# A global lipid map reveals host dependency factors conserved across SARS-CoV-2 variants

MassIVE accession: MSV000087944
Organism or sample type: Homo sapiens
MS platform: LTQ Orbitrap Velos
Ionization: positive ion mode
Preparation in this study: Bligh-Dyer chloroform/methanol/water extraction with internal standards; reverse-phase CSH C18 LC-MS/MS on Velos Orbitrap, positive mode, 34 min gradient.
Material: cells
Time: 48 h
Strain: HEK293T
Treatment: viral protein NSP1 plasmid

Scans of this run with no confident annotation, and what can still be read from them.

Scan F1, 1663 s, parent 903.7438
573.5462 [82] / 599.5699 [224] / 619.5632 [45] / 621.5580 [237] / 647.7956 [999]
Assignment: Ion formula C57H100NaO6+; adduct and structure open. A better scan would help confirm this.

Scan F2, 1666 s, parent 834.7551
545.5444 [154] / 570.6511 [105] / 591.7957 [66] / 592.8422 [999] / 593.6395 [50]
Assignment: Best ion formula, uncertain: C52H100NO6+. A better scan would help confirm this. Some main peaks are unassigned, so the spectrum may be mixed.

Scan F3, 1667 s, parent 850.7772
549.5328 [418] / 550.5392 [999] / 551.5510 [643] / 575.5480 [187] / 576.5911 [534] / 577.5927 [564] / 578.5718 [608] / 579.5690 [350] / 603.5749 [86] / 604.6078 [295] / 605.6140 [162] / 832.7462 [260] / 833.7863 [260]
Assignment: Best ion formula, uncertain: C53H102NO6+. The selected precursor is its M+2 isotope peak.

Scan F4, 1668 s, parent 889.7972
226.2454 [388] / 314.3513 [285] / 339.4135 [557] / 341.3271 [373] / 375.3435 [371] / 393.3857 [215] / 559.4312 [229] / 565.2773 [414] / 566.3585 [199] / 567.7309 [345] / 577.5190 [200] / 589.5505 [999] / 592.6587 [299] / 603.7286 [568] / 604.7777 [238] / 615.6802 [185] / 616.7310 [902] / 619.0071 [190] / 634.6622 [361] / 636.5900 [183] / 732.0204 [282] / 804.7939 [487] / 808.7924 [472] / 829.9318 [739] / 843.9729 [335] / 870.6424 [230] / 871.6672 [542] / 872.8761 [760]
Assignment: Best ion formula, uncertain: C55H105N2O6+. This ion alone may not settle the call.

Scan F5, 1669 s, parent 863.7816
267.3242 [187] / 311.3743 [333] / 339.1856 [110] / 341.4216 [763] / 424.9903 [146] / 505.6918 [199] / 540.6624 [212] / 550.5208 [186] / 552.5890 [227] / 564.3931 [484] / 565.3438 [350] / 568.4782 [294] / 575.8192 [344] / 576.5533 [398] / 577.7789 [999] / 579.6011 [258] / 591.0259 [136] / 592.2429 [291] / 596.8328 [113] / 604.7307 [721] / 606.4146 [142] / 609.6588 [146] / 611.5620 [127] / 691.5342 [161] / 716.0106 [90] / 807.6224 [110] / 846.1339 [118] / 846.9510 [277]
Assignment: Best ion formula, uncertain: C53H103N2O6+. This ion alone may not settle the call. Some main peaks are unassigned, so the spectrum may be mixed.

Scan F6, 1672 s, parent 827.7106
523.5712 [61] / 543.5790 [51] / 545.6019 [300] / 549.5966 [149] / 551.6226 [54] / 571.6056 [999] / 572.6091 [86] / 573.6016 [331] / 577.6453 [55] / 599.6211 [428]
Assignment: Best ion formula, uncertain: C51H96NaO6+. A better scan would help confirm this.

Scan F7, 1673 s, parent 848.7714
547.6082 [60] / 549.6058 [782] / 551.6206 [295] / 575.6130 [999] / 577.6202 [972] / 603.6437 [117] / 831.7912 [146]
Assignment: Ion formula C53H102NO6+; adduct and structure open. A better scan would help confirm this.

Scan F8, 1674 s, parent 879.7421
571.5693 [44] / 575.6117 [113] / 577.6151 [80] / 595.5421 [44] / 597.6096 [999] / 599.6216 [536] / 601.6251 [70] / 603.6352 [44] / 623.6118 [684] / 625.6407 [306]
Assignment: Ion formula C55H100NaO6+; adduct and structure open. A better scan would help confirm this.
